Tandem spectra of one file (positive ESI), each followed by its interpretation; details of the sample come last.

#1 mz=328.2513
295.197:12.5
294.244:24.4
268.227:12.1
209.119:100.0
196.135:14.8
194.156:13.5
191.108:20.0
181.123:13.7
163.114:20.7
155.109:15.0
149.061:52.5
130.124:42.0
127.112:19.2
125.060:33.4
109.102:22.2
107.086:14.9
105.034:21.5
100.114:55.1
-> Fragments with one fitting formula: 109.102 C8H13+. Formula: undetermined. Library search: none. Observed at 4.3 min.

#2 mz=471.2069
469.283:20.2
469.245:20.5
310.155:27.9
309.151:100.0 C20H21O3+
277.126:13.3 C12H21O7+
267.104:16.9 C17H15O3+
262.117:18.2
261.113:95.4 C15H17O4+
255.102:11.3 C16H15O3+
235.077:16.9 C16H11O2+
233.080:35.7 C13H13O4+
229.090:12.3 C7H17O8+
162.069:29.4
161.061:22.5 C10H9O2+
147.047:10.7
137.061:20.8 C8H9O2+
133.066:18.6 C9H9O+
107.050:11.6 C7H7O+
-> Tentative composition C26H31O8+. This scan alone may not settle the call. Observed at 4.4 min.

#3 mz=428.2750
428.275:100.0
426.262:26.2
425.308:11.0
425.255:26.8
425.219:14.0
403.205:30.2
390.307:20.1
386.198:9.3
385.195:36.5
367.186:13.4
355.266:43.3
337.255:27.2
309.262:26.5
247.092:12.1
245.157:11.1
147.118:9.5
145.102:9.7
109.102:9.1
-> Fragments with one fitting formula: 109.102 C8H13+. Formula: undetermined. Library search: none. Observed at 4.5 min.

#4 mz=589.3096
589.310:34.4
467.241:11.3
466.237:45.8
465.230:92.9 C28H33O6+
464.224:100.0 C31H30NO3+
447.221:6.8
422.244:5.2
421.241:20.8
406.217:15.6
405.210:5.7
392.202:12.5 C28H26NO+
349.209:7.2
348.211:16.8 C15H30N3O6+
346.195:8.3
333.188:4.6 C23H25O2+
301.158:4.4
299.143:8.0 C22H19O+
261.113:5.0
-> Ion C33H41N4O6+, likely [M+H]+ of C33H40N4O6; structure open. Class: Tetrapyrroles and derivatives. This scan alone may not settle the call. Observed at 4.6 min.
Candidates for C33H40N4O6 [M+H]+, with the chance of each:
CC=C1C(=CC2=NC(=Cc3[nH]c(CC4NC(=O)C(CC)=C4C)c(C)c3CCC(=O)O)C(CCC(=O)O)=C2C)NC(=O)C1C (in silico): 0.12
not listed: 0.88

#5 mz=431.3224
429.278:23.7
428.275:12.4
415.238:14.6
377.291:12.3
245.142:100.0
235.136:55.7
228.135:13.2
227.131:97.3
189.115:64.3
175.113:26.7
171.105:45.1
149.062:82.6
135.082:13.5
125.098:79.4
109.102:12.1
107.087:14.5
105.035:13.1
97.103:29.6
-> Neutral losses: 3 H2O to 377.291. Fragments with one fitting formula: 125.098 C8H13O+, 109.102 C8H13+, 107.087 C8H11+, 97.103 C7H13+. Formula: undetermined. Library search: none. Observed at 4.8 min.

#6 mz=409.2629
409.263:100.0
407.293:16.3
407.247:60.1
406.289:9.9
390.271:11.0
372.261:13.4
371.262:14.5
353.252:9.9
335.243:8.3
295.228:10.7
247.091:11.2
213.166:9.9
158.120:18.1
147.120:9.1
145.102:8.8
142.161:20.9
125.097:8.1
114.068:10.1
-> Fragments with one fitting formula: 142.161 C9H20N+. Formula: undetermined. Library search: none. Observed at 4.9 min.

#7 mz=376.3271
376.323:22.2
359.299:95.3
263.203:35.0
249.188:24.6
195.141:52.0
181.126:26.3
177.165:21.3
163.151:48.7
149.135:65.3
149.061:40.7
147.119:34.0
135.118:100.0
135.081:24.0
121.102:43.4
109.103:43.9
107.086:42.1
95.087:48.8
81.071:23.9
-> Neutral losses: NH3 to 359.299. Fragments with one fitting formula: 135.118 C10H15+, 121.102 C9H13+, 109.103 C8H13+, 95.087 C7H11+, 81.071 C6H9+. Formula: undetermined. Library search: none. Observed at 4.9 min.

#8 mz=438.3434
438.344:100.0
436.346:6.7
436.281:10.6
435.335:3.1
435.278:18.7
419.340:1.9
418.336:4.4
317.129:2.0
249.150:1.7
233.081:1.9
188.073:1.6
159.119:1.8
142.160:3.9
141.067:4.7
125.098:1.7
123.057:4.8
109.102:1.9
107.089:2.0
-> Neutral losses: HF to 418.336. Fragments with one fitting formula: 142.160 C9H20N+, 125.098 C8H13O+, 109.102 C8H13+. Formula: undetermined. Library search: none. Observed at 5.0 min.

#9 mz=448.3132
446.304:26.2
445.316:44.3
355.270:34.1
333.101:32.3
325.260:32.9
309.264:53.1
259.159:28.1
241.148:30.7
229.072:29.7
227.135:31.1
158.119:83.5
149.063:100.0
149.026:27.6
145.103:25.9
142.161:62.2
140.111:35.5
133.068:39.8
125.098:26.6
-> Fragments with one fitting formula: 158.119 C8H16NO2+, 142.161 C9H20N+, 125.098 C8H13O+. Formula: undetermined. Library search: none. Observed at 5.1 min.

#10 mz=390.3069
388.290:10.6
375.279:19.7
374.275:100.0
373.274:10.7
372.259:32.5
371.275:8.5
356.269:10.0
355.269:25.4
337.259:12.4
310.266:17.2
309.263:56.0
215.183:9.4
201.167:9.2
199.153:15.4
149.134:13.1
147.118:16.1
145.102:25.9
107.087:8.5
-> Neutral losses: H2O + NH3 to 355.269. Fragments with one fitting formula: 149.134 C11H17+, 107.087 C8H11+. Formula: undetermined. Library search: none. Observed at 5.1 min.

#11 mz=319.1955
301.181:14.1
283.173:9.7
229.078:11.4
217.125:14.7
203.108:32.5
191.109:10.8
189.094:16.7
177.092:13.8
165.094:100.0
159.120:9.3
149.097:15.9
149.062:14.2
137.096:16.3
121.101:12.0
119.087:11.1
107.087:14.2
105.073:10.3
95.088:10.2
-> Fragments with one fitting formula: 107.087 C8H11+. Formula candidates: C16H31O4S+ 0.47. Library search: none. Observed at 5.2 min.

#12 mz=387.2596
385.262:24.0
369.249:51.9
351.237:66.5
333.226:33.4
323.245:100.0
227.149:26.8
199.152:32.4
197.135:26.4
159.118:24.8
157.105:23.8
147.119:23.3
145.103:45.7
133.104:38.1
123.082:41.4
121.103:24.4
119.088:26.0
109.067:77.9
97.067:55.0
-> Neutral losses: H2O to 369.249, 2 H2O to 351.237, 3 H2O to 333.226, CH2O2 + H2O to 323.245. Fragments with one fitting formula: 123.082 C8H11O+, 121.103 C9H13+, 109.067 C7H9O+. Formula: undetermined. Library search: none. Observed at 5.2 min.

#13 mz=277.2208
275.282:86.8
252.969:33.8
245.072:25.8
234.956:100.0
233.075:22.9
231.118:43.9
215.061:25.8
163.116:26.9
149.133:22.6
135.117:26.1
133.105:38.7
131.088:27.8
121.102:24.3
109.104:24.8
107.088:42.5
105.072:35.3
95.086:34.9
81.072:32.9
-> Fragments with one fitting formula: 121.102 C9H13+, 81.072 C6H9+. Formula: undetermined. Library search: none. Observed at 5.3 min.

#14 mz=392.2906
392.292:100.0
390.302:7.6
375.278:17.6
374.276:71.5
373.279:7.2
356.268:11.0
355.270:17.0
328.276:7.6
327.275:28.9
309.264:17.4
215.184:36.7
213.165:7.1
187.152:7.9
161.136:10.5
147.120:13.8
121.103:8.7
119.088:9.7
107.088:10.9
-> Neutral losses: H2O to 374.276, 2 H2O to 356.268. Fragments with one fitting formula: 121.103 C9H13+. Formula: undetermined. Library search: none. Observed at 5.3 min.

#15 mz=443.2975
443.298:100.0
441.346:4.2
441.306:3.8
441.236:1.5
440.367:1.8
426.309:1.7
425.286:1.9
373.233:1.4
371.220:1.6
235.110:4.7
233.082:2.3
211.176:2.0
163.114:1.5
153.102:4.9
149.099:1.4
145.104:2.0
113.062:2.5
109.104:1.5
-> Neutral losses: H2O to 425.286. Formula: undetermined. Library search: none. Observed at 5.6 min.

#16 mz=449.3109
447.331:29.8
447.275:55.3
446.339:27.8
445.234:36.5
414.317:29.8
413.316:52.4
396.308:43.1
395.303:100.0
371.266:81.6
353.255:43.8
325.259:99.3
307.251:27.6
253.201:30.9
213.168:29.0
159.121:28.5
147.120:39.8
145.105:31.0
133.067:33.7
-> Neutral losses: C6H6 to 371.266. Formula: undetermined. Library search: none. Observed at 5.7 min.

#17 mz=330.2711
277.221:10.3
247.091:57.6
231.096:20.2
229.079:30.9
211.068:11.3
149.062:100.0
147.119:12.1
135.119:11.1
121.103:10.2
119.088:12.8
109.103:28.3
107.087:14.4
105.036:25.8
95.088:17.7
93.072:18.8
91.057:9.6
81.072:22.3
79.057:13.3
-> Fragments with one fitting formula: 109.103 C8H13+, 107.087 C8H11+. Formula: undetermined. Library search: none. Observed at 5.8 min.

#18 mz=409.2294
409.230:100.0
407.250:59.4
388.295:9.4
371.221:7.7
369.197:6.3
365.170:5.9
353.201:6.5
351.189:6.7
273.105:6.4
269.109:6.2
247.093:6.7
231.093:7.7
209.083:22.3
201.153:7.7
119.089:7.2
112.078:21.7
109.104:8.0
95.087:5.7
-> Fragments with one fitting formula: 95.087 C7H11+. Formula: undetermined. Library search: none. Observed at 5.9 min.

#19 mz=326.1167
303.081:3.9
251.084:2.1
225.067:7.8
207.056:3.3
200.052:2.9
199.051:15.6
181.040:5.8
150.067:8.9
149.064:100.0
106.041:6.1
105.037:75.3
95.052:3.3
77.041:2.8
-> Formula candidates: C14H20N3O4S+ 0.26. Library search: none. Observed at 6.0 min.

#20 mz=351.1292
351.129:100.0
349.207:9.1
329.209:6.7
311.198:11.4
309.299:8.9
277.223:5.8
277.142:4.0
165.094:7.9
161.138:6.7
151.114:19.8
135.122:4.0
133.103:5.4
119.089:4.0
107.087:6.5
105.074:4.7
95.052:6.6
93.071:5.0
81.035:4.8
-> Fragments with one fitting formula: 107.087 C8H11+, 93.071 C7H9+. Formula: undetermined. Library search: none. Observed at 6.3 min.

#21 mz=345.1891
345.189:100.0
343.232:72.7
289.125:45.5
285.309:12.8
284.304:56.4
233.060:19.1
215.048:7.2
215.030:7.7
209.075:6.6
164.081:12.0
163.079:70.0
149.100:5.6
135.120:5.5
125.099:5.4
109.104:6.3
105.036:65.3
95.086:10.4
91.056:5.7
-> Neutral losses: C4H8 to 289.125. Fragments with one fitting formula: 95.086 C7H11+. Formula: undetermined. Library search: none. Observed at 6.4 min.

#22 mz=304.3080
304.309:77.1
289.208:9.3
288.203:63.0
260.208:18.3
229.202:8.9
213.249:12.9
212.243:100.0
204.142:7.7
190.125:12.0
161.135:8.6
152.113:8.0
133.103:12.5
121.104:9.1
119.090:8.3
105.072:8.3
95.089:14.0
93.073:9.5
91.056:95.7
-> Formula: undetermined. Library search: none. Observed at 6.5 min.

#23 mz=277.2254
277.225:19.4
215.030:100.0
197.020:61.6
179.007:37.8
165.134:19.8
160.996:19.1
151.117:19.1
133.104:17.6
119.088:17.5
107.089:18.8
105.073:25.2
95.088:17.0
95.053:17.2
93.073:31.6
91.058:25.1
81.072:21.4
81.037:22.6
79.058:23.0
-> Fragments with one fitting formula: 81.072 C6H9+. Formula: undetermined. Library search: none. Observed at 6.7 min.

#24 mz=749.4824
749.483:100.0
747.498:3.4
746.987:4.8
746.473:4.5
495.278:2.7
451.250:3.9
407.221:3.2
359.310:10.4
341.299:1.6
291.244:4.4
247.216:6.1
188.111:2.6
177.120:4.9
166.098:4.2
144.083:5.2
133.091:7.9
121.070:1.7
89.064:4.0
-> Formula: undetermined. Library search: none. Observed at 6.9 min.

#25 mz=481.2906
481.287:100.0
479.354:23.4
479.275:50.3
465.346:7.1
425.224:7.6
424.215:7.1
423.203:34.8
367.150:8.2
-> Ion C32H37N2O2+, likely [M+H]+ of C32H36N2O2; structure open. Observed at 8.3 min.

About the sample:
Organism: Homo sapiens
Instrument: impact
Study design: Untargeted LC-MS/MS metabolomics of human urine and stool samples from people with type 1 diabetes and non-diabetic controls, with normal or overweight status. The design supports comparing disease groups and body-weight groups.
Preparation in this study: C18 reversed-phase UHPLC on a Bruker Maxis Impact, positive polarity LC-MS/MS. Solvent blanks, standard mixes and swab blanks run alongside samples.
Sample metadata: material: Stool; method: C18 RP-UHPLC, positive mode, Bruker Maxis Impact
Data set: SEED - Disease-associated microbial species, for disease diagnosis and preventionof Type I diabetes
